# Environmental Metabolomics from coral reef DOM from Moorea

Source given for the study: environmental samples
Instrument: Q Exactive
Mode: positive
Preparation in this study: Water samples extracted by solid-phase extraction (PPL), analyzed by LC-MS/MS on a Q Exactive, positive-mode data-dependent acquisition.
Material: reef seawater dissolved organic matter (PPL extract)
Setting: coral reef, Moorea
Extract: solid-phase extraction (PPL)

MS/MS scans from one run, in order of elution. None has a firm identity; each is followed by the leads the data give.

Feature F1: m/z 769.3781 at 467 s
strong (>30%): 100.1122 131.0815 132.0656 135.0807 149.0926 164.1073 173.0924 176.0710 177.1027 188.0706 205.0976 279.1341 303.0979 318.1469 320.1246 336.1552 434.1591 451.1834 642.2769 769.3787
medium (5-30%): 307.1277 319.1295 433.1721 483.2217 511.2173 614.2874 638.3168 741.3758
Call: By mass alone: 173.0924 C7H13N2O3+, 164.1073 C10H14NO+, 149.0926 C5H13N2O3+, 135.0807 C9H11O+, 132.0656 C5H10NO3+, 131.0815 C5H11N2O2+, 100.1122 C6H14N+.

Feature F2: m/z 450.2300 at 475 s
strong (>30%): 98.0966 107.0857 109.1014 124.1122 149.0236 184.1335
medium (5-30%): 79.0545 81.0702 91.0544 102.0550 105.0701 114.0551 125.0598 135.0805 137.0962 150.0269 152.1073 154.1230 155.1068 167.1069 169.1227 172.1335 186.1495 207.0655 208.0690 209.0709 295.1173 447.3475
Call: By mass alone: 172.1335 C9H18NO2+, 169.1227 C10H17O2+, 167.1069 C10H15O2+, 155.1068 C9H15O2+, 154.1230 C9H16NO+, 152.1073 C9H14NO+, 137.0962 C9H13O+, 135.0805 C9H11O+, 125.0598 C7H9O2+, 124.1122 C8H14N+, 114.0551 C5H8NO2+, 109.1014 C8H13+, 107.0857 C8H11+, 105.0701 C8H9+, 102.0550 C4H8NO2+, 98.0966 C6H12N+, 91.0544 C7H7+, 81.0702 C6H9+, 79.0545 C6H7+.

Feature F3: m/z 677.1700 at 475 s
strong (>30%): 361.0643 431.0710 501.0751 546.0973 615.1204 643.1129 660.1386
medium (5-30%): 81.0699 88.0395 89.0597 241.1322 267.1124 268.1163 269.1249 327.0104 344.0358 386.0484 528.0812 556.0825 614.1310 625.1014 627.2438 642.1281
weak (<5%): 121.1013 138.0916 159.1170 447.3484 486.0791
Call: By mass alone: 89.0597 C4H9O2+, 88.0395 C3H6NO2+, 81.0699 C6H9+.
